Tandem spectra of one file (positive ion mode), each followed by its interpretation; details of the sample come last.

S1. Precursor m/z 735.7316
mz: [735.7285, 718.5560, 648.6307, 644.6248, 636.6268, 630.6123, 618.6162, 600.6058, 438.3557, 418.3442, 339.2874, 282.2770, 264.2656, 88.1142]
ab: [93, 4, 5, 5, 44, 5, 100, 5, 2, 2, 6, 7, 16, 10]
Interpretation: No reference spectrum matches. Ranked ion formulas (unconfirmed): C47H95N2O3+ (score 0.27, explains 41%). Retention time: 516 s.

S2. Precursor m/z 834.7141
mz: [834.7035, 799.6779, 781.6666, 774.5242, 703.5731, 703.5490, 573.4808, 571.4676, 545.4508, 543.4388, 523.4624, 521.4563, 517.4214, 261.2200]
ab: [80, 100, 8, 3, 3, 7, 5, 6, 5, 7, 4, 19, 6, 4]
ion: [null, "C51H91O6+", "C51H89O5+", null, null, null, null, null, null, null, null, "C33H61O4+", null, "C18H29O+"]
Interpretation: Tentative composition C51H96NO7+. Retention time: 516 s.

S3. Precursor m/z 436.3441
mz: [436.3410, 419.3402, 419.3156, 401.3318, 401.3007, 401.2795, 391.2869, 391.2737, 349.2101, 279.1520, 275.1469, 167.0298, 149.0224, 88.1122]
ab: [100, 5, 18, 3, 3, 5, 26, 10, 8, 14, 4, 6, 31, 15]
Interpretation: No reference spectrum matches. No formula scored well. Mass differences fit C2H7N to 391.2869. Low-mass fragments fit 88.1122 C5H14N+. Retention time: 522 s.

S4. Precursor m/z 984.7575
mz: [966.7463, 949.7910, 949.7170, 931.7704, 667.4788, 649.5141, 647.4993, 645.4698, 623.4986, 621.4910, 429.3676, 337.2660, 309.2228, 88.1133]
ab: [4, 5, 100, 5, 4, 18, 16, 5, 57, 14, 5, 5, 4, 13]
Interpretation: Tentative composition C63H102NO7+. Retention time: 524 s.

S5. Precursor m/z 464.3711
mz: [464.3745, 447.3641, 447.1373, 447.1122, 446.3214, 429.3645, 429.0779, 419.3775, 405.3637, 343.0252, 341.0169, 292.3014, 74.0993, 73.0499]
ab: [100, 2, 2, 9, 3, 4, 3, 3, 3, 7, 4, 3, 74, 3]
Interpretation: Tentative composition C28H50NO4+. A better scan would help confirm this. Retention time: 525 s.

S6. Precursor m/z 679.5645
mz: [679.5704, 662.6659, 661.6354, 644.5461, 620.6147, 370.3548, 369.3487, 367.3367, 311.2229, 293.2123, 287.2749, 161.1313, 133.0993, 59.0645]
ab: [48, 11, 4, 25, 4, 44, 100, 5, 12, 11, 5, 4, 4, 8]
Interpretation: Tentative composition C45H75O4+. A better scan would help confirm this. Retention time: 525 s.

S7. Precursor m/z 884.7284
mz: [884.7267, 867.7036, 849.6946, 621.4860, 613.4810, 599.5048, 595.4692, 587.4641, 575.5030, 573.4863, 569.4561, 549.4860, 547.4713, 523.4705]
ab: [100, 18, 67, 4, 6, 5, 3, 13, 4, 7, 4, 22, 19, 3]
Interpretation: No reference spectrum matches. No formula scored well. Mass differences fit NH3 to 867.7036, H2O + NH3 to 849.6946. Retention time: 526 s.

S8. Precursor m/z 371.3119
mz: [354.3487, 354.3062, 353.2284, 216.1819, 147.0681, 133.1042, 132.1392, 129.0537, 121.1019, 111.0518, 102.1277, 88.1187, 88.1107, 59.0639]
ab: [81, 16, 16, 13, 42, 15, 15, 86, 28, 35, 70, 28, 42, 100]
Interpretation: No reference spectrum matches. No formula scored well. Low-mass fragments fit 132.1392 C7H18NO+, 121.1019 C9H13+, 102.1277 C6H16N+. Retention time: 528 s.

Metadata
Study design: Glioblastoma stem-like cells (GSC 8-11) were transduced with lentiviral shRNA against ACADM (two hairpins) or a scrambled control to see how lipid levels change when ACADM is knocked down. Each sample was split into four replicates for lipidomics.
This injection: run type: pooled QC
Dataset: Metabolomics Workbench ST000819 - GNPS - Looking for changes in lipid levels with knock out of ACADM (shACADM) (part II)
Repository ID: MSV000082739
